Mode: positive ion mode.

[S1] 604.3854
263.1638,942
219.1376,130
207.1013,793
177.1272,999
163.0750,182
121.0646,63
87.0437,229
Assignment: [M+NH4]+ of C34H50O8, probably Cc1cc(CCC(=O)OCCOCCOCCOC(=O)CCc2cc(C)c(O)c(C(C)(C)C)c2)cc(C(C)(C)C)c1O. Eluted at 10.0 min.
Ranked candidates for C34H50O8 [M+NH4]+: 0.84 Cc1cc(CCC(=O)OCCOCCOCCOC(=O)CCc2cc(C)c(O)c(C(C)(C)C)c2)cc(C(C)(C)C)c1O; 0.16 not listed

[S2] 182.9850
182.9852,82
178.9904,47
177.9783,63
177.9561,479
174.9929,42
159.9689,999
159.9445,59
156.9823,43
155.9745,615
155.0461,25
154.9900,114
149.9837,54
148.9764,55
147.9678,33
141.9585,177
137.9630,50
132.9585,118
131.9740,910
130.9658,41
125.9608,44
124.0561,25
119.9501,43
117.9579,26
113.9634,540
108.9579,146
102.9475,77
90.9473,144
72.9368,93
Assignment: Likely inorganic or metal-containing ion. Eluted at 9.2 min.

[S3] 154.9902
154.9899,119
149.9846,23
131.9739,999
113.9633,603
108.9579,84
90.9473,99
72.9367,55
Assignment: Likely inorganic or metal-containing ion. Eluted at 9.4 min.

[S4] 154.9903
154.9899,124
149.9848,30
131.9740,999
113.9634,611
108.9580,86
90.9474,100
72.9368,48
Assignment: Likely inorganic or metal-containing ion. Eluted at 9.6 min.

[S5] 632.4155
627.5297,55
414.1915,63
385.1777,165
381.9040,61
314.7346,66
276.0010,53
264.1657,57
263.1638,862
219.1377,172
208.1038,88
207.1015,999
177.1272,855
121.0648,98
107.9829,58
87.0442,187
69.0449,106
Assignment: Likely formula C36H54O8 ([M+NH4]+, ion C36H58NO8+). Eluted at 10.7 min.
Ranked candidates for C36H54O8 [M+NH4]+: 0.16 Cc1cc(CCC(=O)OCCOCCCCOCCOC(=O)CCc2cc(C)c(O)c(C(C)(C)C)c2)cc(C(C)(C)C)c1O (in silico); 0.84 not listed

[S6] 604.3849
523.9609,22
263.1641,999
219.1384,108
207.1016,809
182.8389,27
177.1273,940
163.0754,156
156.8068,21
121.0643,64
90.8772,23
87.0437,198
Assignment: [M+NH4]+ of C34H50O8, probably Cc1cc(CCC(=O)OCCOCCOCCOC(=O)CCc2cc(C)c(O)c(C(C)(C)C)c2)cc(C(C)(C)C)c1O. Eluted at 10.4 min.
Ranked candidates for C34H50O8 [M+NH4]+: 0.84 Cc1cc(CCC(=O)OCCOCCOCCOC(=O)CCc2cc(C)c(O)c(C(C)(C)C)c2)cc(C(C)(C)C)c1O; 0.16 not listed

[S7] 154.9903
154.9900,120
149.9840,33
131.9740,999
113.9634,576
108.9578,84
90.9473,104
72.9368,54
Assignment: Likely inorganic or metal-containing ion. Eluted at 9.8 min.

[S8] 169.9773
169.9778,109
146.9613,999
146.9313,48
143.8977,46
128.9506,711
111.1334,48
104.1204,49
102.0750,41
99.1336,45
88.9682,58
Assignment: Likely inorganic or metal-containing ion. Eluted at 9.1 min.

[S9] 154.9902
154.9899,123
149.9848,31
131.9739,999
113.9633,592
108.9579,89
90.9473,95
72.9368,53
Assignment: Likely inorganic or metal-containing ion. Eluted at 9.3 min.

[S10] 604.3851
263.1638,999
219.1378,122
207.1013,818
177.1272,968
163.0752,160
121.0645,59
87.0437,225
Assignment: [M+NH4]+ of C34H50O8, probably Cc1cc(CCC(=O)OCCOCCOCCOC(=O)CCc2cc(C)c(O)c(C(C)(C)C)c2)cc(C(C)(C)C)c1O. Eluted at 10.6 min.
Ranked candidates for C34H50O8 [M+NH4]+: 0.85 Cc1cc(CCC(=O)OCCOCCOCCOC(=O)CCc2cc(C)c(O)c(C(C)(C)C)c2)cc(C(C)(C)C)c1O; 0.15 not listed

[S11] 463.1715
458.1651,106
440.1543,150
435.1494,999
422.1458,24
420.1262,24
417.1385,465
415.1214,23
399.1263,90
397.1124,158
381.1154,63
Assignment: Candidate ion formulas, none certain: C22H27N2O9+ 0.11. Eluted at 10.0 min.

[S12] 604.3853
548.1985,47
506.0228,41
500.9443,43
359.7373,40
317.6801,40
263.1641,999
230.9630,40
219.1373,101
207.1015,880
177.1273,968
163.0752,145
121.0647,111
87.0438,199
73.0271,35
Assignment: [M+NH4]+ of C34H50O8, probably Cc1cc(CCC(=O)OCCOCCOCCOC(=O)CCc2cc(C)c(O)c(C(C)(C)C)c2)cc(C(C)(C)C)c1O. Eluted at 10.0 min.
Ranked candidates for C34H50O8 [M+NH4]+: 0.84 Cc1cc(CCC(=O)OCCOCCOCCOC(=O)CCc2cc(C)c(O)c(C(C)(C)C)c2)cc(C(C)(C)C)c1O; 0.16 not listed

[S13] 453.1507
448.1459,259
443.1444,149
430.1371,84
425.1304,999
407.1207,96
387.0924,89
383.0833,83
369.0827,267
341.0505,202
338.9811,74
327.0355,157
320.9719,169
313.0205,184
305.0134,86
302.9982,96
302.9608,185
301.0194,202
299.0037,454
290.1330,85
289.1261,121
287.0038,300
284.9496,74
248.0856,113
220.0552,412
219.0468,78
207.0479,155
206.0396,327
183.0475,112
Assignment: Probably not a sample metabolite as such: calcium adduct ion, CaC17H30N2O8Na+. Eluted at 9.4 min.

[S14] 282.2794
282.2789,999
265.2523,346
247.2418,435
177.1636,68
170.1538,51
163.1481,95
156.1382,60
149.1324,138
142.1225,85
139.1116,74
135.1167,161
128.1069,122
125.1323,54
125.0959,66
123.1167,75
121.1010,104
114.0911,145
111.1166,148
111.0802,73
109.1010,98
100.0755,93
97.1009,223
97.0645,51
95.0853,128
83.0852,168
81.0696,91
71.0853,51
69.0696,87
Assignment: Tentatively the lipid FA 18:1 amide (C18H35NO, [M+H]+). Eluted at 10.6 min.

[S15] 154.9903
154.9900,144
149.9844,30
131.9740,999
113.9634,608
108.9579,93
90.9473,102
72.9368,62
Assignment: Likely inorganic or metal-containing ion. Eluted at 9.8 min.

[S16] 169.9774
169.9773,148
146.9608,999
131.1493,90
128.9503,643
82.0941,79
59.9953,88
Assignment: Likely inorganic or metal-containing ion. A better scan would help confirm this. Eluted at 9.5 min.

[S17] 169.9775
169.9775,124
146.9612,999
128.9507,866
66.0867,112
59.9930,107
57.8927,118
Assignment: Likely inorganic or metal-containing ion. A better scan would help confirm this. Eluted at 9.7 min.

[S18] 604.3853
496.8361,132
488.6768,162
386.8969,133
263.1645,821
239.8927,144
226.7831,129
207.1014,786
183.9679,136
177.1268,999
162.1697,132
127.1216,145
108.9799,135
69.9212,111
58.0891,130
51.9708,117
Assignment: [M+NH4]+ of C34H50O8; best candidate, uncertain: Cc1cc(CCC(=O)OCCOCCOCCOC(=O)CCc2cc(C)c(O)c(C(C)(C)C)c2)cc(C(C)(C)C)c1O. A better scan would help confirm this. Eluted at 10.2 min.
Ranked candidates for C34H50O8 [M+NH4]+: 0.63 Cc1cc(CCC(=O)OCCOCCOCCOC(=O)CCc2cc(C)c(O)c(C(C)(C)C)c2)cc(C(C)(C)C)c1O; 0.37 not listed

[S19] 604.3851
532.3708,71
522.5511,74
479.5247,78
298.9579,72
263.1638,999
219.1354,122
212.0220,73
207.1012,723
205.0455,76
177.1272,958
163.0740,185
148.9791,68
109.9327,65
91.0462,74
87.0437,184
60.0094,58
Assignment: [M+NH4]+ of C34H50O8, probably Cc1cc(CCC(=O)OCCOCCOCCOC(=O)CCc2cc(C)c(O)c(C(C)(C)C)c2)cc(C(C)(C)C)c1O. Class: Benzene and substituted derivatives. Eluted at 10.4 min.
Ranked candidates for C34H50O8 [M+NH4]+: 0.82 Cc1cc(CCC(=O)OCCOCCOCCOC(=O)CCc2cc(C)c(O)c(C(C)(C)C)c2)cc(C(C)(C)C)c1O; 0.18 not listed

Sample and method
Instrument: LTQ Orbitrap Elite
Study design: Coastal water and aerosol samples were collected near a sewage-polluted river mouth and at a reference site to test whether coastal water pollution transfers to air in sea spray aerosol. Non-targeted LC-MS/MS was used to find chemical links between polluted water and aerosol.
Run type: blank
Title: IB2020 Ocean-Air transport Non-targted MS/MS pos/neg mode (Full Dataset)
